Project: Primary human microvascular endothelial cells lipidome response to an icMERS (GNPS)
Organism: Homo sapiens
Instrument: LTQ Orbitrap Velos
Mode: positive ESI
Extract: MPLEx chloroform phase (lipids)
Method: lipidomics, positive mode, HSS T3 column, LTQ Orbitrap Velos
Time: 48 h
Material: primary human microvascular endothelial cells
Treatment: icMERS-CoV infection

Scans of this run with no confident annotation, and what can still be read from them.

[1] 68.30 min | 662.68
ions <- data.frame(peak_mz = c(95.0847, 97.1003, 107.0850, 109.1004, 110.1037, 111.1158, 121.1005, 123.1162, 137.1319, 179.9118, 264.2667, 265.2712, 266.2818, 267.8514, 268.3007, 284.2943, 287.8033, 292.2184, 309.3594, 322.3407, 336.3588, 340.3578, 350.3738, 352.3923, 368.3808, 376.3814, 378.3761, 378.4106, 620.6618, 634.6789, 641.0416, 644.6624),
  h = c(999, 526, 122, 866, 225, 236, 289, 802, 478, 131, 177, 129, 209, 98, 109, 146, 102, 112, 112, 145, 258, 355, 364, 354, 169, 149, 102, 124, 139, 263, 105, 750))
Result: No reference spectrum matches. No formula scored well. Small ions: 137.1319 C10H17+, 123.1162 C9H15+, 121.1005 C9H13+, 111.1158 C8H15+, 109.1004 C8H13+, 107.0850 C8H11+, 97.1003 C7H13+, 95.0847 C7H11+.

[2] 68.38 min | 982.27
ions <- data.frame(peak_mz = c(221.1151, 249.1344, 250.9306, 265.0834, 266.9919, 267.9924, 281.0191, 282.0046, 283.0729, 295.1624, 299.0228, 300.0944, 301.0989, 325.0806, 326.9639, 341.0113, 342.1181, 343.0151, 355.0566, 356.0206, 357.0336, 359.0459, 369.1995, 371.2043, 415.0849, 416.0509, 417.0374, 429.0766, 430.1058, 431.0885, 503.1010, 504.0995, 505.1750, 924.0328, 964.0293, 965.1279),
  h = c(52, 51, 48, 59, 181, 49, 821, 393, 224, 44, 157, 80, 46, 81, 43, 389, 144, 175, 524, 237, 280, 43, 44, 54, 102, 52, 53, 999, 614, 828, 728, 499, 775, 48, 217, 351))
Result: Likely siloxane background ion. A better scan would help confirm this.

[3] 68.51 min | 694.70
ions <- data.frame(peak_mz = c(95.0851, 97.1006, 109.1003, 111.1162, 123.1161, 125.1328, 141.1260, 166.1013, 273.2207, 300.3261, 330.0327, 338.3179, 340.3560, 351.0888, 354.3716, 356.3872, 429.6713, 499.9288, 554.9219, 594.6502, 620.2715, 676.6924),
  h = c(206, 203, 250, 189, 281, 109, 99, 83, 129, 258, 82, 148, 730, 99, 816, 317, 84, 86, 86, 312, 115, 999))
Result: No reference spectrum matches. No formula scored well. Small ions: 125.1328 C9H17+, 123.1161 C9H15+, 111.1162 C8H15+, 109.1003 C8H13+, 97.1006 C7H13+, 95.0851 C7H11+.

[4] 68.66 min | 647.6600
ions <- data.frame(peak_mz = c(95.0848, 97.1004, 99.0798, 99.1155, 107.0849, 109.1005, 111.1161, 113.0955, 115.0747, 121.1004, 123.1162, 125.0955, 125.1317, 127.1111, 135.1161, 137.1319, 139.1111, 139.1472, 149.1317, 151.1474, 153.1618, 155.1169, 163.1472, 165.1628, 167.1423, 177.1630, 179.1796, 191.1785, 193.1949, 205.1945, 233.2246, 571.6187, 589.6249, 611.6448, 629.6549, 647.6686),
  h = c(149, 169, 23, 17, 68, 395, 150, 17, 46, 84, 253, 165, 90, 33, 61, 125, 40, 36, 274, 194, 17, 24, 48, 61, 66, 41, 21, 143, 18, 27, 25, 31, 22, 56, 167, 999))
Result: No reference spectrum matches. No formula scored well. Small ions: 165.1628 C12H21+, 163.1472 C12H19+, 151.1474 C11H19+, 149.1317 C11H17+, 139.1472 C10H19+, 137.1319 C10H17+, 135.1161 C10H15+, 125.1317 C9H17+, 123.1162 C9H15+, 121.1004 C9H13+, 111.1161 C8H15+, 109.1005 C8H13+, 107.0849 C8H11+, 97.1004 C7H13+, 95.0848 C7H11+.

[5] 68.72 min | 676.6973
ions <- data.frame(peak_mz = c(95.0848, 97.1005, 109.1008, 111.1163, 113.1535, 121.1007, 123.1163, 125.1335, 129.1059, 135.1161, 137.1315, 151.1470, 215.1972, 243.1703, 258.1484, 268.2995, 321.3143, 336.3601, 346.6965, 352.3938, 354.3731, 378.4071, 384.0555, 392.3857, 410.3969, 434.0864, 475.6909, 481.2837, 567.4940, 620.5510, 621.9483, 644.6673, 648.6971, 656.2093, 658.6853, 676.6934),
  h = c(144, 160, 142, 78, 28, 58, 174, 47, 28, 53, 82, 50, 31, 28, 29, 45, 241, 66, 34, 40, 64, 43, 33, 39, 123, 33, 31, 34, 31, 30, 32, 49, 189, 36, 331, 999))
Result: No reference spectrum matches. No formula scored well. Small ions: 151.1470 C11H19+, 137.1315 C10H17+, 135.1161 C10H15+, 123.1163 C9H15+, 121.1007 C9H13+, 111.1163 C8H15+, 109.1008 C8H13+, 97.1005 C7H13+, 95.0848 C7H11+.

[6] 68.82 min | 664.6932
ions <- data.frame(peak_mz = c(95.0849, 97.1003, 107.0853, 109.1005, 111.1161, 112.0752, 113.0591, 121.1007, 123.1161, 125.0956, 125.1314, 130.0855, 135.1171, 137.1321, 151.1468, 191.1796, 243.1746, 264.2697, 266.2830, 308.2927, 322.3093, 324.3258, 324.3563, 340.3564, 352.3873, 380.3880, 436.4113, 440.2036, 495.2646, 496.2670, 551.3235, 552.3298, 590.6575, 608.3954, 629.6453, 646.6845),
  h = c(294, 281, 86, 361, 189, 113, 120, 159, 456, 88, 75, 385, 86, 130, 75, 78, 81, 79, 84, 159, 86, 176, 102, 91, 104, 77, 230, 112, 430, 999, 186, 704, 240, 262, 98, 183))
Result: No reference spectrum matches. No formula scored well. Small ions: 151.1468 C11H19+, 137.1321 C10H17+, 135.1171 C10H15+, 125.1314 C9H17+, 123.1161 C9H15+, 121.1007 C9H13+, 111.1161 C8H15+, 109.1005 C8H13+, 107.0853 C8H11+, 97.1003 C7H13+, 95.0849 C7H11+.

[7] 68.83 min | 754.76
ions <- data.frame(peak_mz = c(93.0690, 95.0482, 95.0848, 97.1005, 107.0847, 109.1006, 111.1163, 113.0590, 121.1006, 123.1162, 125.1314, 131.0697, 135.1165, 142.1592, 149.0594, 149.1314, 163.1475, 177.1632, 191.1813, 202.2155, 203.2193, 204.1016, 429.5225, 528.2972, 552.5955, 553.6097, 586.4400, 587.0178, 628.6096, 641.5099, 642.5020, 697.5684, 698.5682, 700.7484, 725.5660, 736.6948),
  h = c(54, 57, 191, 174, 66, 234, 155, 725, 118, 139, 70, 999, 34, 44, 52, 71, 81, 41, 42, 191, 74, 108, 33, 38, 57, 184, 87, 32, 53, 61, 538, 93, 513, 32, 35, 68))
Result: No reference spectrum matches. No formula scored well. Small ions: 163.1475 C12H19+, 149.1314 C11H17+, 125.1314 C9H17+, 123.1162 C9H15+, 121.1006 C9H13+, 111.1163 C8H15+, 109.1006 C8H13+, 107.0847 C8H11+, 97.1005 C7H13+, 95.0848 C7H11+, 93.0690 C7H9+.

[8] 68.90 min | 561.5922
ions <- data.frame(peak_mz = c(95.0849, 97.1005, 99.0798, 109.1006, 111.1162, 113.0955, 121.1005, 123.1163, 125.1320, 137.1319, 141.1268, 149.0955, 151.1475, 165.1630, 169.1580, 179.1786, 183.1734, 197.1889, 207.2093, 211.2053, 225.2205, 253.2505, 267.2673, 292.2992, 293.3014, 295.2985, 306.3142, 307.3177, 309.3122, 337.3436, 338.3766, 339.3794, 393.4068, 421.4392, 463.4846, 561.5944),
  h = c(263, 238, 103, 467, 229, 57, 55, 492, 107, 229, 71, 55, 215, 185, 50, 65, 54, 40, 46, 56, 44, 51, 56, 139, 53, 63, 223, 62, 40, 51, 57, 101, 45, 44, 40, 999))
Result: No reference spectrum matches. No formula scored well. Small ions: 165.1630 C12H21+, 151.1475 C11H19+, 137.1319 C10H17+, 125.1320 C9H17+, 123.1163 C9H15+, 121.1005 C9H13+, 111.1162 C8H15+, 109.1006 C8H13+, 97.1005 C7H13+, 95.0849 C7H11+.

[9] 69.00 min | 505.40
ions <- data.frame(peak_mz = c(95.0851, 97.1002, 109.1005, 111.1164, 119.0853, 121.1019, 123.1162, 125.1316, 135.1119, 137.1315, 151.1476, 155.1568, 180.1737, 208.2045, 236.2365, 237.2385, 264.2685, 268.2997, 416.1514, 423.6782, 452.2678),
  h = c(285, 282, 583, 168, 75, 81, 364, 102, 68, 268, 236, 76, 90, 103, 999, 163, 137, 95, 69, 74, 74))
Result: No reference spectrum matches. No formula scored well. Small ions: 151.1476 C11H19+, 137.1315 C10H17+, 135.1119 C5H15N2O2+, 125.1316 C9H17+, 123.1162 C9H15+, 119.0853 C9H11+, 111.1164 C8H15+, 109.1005 C8H13+, 97.1002 C7H13+, 95.0851 C7H11+.

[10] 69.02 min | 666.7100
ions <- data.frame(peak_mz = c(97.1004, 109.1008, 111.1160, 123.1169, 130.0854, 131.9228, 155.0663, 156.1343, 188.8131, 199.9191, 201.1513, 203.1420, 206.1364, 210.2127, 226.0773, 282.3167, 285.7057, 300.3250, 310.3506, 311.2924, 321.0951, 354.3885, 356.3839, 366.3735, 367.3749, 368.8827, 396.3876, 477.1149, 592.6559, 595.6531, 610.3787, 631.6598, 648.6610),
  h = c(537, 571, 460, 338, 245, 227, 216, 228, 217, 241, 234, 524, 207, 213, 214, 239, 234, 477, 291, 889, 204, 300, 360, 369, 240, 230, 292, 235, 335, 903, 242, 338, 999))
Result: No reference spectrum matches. No formula scored well. Small ions: 123.1169 C9H15+, 111.1160 C8H15+, 109.1008 C8H13+, 97.1004 C7H13+.

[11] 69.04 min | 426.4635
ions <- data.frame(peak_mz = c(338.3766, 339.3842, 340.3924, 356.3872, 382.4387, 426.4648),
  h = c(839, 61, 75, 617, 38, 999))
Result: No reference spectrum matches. No formula scored well.

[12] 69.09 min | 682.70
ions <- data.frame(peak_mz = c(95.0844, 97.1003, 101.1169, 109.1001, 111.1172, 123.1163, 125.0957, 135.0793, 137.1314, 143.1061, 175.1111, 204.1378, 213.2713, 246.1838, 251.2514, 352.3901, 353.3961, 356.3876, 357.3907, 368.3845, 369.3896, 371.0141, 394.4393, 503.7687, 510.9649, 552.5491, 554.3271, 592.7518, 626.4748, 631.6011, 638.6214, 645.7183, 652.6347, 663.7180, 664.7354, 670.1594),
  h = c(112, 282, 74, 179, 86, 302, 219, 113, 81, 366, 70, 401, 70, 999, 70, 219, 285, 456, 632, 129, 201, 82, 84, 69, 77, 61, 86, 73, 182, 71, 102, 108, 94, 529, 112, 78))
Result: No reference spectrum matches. No formula scored well. Small ions: 137.1314 C10H17+, 123.1163 C9H15+, 111.1172 C8H15+, 109.1001 C8H13+, 97.1003 C7H13+, 95.0844 C7H11+.

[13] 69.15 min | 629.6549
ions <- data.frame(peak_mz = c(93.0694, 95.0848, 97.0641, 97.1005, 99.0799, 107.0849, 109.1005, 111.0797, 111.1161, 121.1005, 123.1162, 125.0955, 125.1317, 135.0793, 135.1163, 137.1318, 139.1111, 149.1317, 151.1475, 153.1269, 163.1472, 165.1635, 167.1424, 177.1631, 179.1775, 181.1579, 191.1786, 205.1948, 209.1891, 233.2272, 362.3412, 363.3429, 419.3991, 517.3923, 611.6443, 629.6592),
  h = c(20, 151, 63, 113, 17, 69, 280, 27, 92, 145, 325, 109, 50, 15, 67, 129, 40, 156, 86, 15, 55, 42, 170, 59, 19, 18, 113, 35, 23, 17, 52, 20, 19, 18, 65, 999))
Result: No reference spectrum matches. No formula scored well. Small ions: 165.1635 C12H21+, 163.1472 C12H19+, 151.1475 C11H19+, 149.1317 C11H17+, 137.1318 C10H17+, 135.1163 C10H15+, 125.1317 C9H17+, 123.1162 C9H15+, 121.1005 C9H13+, 111.1161 C8H15+, 109.1005 C8H13+, 107.0849 C8H11+, 97.1005 C7H13+, 95.0848 C7H11+, 93.0694 C7H9+.

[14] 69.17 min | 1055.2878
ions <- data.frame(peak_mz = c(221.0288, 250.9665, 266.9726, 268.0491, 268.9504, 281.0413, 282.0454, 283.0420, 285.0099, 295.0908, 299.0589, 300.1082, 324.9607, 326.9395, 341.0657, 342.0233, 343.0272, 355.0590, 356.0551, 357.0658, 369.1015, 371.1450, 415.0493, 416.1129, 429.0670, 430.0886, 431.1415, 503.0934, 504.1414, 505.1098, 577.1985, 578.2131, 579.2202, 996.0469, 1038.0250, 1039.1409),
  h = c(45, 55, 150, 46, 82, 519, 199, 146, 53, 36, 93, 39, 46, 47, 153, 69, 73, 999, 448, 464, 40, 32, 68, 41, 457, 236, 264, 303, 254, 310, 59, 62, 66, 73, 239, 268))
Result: Likely siloxane background ion. A better scan would help confirm this.

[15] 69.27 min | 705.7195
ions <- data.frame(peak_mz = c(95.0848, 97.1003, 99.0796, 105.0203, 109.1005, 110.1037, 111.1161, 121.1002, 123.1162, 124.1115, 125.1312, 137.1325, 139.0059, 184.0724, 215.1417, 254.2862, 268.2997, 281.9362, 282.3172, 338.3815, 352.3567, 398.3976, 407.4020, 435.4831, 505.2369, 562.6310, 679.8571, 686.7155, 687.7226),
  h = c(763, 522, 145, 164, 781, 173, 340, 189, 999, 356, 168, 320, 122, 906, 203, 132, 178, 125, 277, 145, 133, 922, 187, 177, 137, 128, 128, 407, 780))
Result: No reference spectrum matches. No formula scored well. Small ions: 137.1325 C10H17+, 125.1312 C9H17+, 124.1115 C8H14N+, 123.1162 C9H15+, 121.1002 C9H13+, 111.1161 C8H15+, 109.1005 C8H13+, 97.1003 C7H13+, 95.0848 C7H11+.

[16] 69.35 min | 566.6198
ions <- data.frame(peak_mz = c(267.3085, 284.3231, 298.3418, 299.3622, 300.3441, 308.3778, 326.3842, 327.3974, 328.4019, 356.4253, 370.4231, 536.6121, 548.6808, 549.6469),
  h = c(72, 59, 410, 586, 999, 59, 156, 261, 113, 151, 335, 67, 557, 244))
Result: Likely inorganic or metal-containing ion. A better scan would help confirm this.
